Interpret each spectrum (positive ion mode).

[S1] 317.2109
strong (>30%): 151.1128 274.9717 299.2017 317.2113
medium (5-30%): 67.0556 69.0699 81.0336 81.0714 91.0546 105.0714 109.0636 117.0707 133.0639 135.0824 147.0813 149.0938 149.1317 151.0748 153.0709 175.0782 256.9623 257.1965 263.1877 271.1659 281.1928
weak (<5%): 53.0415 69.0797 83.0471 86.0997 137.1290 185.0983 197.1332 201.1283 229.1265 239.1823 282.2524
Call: Ion formula C20H29O3+; adduct and structure open. This scan alone may not settle the call. Elutes at 508 s.

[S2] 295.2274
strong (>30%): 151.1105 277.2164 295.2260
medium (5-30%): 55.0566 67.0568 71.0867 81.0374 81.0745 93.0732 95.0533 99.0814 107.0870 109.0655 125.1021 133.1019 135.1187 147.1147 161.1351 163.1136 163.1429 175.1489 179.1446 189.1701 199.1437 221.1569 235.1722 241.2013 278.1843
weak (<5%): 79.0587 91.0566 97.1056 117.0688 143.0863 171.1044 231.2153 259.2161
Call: Ion C18H31O3+, likely [M+H]+ of C18H30O3; structure open. This scan alone may not settle the call. Estimated probability 0.83. Elutes at 513 s.
Peaks: 295.2260 C18H31O3+ precursor | 277.2164 C18H29O2+ | 179.1446 C12H19O+ | 175.1489 C13H19+ | 133.1019 C10H13+ | 109.0655 C7H9O+ | 99.0814 C6H11O+ | 71.0867 C5H11+

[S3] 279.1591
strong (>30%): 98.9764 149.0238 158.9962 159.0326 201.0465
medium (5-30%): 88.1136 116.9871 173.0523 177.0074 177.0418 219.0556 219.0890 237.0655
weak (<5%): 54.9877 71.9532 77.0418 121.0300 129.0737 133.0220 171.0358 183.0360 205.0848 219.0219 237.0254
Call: Probably not a sample metabolite as such: calcium adduct ion, CaC10H27N2O4+. Estimated probability 0.73. Elutes at 505 s.

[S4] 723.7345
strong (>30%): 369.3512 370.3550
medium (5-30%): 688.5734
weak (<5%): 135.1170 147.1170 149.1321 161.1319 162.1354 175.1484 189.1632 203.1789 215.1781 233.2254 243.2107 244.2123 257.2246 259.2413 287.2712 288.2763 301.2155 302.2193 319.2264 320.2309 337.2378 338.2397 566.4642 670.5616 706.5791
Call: Ranked ion formulas (unconfirmed): C46H95N2O3+ (score 0.54, explains 71%). If right, neutral C46H94N2O3, [M+H]+. Elutes at 527 s.

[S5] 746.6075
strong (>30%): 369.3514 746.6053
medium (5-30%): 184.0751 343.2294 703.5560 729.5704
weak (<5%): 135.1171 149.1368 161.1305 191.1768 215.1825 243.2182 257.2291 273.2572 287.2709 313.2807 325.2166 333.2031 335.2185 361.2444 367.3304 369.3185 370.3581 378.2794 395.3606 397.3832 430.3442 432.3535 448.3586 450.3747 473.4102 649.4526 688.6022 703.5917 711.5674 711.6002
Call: Ion formula probably C49H80NO4+. Estimated probability 0.55. Elutes at 516 s.
Peaks: 746.6053 C49H80NO4+ precursor | 703.5560 C46H73NO4+• | 369.3514 C27H45+ | 343.2294 C22H31O3+ | 325.2166 C22H29O2+ | 273.2572 C20H33+ | 184.0751 C12H10NO+ | 135.1171 C10H15+

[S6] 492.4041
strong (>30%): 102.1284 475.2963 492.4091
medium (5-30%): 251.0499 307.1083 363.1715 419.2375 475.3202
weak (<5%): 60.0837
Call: Ion formula probably C30H54NO4+. This scan alone may not settle the call. Elutes at 508 s.

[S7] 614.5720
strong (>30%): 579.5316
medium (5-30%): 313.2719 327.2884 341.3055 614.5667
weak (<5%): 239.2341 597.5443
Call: Ion formula C37H76NO5+; adduct and structure open. This scan alone may not settle the call. Elutes at 508 s.

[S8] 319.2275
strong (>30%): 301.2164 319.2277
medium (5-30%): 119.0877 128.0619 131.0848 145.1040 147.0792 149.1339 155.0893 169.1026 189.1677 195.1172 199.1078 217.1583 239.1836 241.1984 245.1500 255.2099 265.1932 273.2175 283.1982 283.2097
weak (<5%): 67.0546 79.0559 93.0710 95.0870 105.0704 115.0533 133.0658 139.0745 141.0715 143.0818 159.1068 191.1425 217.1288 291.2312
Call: Ion formula C20H31O3+; adduct and structure open. This scan alone may not settle the call. Estimated probability 0.95. Elutes at 513 s.
Peaks: 319.2277 C20H31O3+ precursor | 301.2164 C20H29O2+ | 255.2099 C19H27+ | 217.1583 C15H21O+ | 191.1425 C13H19O+ | 169.1026 C13H13+ | 149.1339 C11H17+ | 133.0658 C9H9O+ | 131.0848 C10H11+ | 105.0704 C8H9+ | 93.0710 C7H9+ | 67.0546 C5H7+

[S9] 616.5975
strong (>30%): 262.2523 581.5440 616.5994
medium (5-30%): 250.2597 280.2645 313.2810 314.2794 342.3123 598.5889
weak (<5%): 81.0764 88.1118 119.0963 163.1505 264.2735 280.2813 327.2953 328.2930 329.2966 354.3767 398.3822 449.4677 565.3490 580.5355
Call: Ion formula probably C41H78NO2+. This scan alone may not settle the call. Elutes at 503 s.

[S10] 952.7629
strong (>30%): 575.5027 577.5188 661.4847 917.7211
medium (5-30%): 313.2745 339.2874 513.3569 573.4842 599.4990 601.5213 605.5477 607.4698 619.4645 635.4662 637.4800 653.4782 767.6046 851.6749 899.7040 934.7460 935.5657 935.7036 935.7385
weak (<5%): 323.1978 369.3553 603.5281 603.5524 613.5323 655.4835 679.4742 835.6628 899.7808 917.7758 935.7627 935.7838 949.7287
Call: Ion formula probably C57H103NNaO8+. Another ion of the same compound would help confirm this. Estimated probability 0.78. Elutes at 515 s.
Peaks: 935.7385 C57H100NaO8+ | 934.7460 C57H101NNaO7+ | 767.6046 C46H82NNaO6+• | 653.4782 C39H66NaO6+ | 637.4800 C39H66NaO5+ | 635.4662 C39H64NaO5+ | 613.5323 C42H70NaO+ | 607.4698 C38H64NaO4+ | 599.4990 C37H68NaO4+ | 573.4842 C35H66NaO4+ | 339.2874 C19H40NaO3+ | 323.1978 C20H28NaO2+ | 313.2745 C19H37O3+

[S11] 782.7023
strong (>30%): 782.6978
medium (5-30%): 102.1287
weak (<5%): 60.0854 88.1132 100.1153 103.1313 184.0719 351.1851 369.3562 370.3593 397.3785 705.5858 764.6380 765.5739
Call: Small ions: 102.1287 C6H16N+, 88.1132 C5H14N+. Elutes at 528 s.

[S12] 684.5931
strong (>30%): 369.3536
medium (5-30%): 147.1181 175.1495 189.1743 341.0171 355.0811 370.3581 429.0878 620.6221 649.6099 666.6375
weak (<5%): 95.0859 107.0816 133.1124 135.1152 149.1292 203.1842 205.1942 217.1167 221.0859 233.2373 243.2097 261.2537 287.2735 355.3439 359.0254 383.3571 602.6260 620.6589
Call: Ion formula probably C44H78NO4+. Estimated probability 0.54. Elutes at 518 s.
Peaks: 369.3536 C27H45+ | 175.1495 C13H19+ | 147.1181 C11H15+

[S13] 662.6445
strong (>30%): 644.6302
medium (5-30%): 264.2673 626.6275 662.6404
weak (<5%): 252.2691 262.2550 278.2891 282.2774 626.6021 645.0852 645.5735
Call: Ion formula C43H84NO3+; adduct and structure open. This scan alone may not settle the call. Elutes at 524 s.

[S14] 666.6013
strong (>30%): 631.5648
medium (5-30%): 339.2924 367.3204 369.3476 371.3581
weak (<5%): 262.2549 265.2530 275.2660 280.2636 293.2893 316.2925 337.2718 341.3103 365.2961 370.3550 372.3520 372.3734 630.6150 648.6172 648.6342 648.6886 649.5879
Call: Ion C41H80NO5+, likely [M+NH4]+ of C41H76O5; structure open. Class: Glycerolipids. This scan alone may not settle the call. Estimated probability 0.86. Elutes at 514 s.
Peaks: 631.5648 C41H75O4+ | 367.3204 C23H43O3+

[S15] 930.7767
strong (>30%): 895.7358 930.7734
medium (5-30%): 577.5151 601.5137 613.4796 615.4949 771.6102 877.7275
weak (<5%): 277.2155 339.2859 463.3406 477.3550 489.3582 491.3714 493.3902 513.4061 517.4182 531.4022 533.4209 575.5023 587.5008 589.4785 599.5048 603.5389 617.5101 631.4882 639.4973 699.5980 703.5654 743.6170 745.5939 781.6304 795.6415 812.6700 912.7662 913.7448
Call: Ion C57H104NO8+, likely [M+NH4]+ of C57H100O8; structure open. Estimated probability 0.94. Elutes at 517 s.
Peaks: 930.7734 C57H104NO8+ precursor | 895.7358 C57H99O7+ | 877.7275 C57H97O6+ | 771.6102 C48H83O7+ | 489.3582 C30H49O5+ | 277.2155 C18H29O2+

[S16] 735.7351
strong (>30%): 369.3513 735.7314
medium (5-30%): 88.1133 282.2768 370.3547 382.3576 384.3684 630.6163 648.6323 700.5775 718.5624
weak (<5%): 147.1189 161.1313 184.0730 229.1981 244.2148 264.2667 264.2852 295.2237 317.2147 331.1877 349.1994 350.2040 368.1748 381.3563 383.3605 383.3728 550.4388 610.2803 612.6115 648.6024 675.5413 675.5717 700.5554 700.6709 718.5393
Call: Small ions: 88.1133 C5H14N+. Ranked ion formulas (unconfirmed): C47H95N2O3+ (score 0.21, explains 39%). Elutes at 514 s.

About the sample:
Organism: Rattus norvegicus
Sample: time: 52 weeks of diet; method: reversed phase LC-QTOF; feeding state: Fast; material: plasma; genotype: high capacity runner; treatment: caloric restriction 40%
Dataset: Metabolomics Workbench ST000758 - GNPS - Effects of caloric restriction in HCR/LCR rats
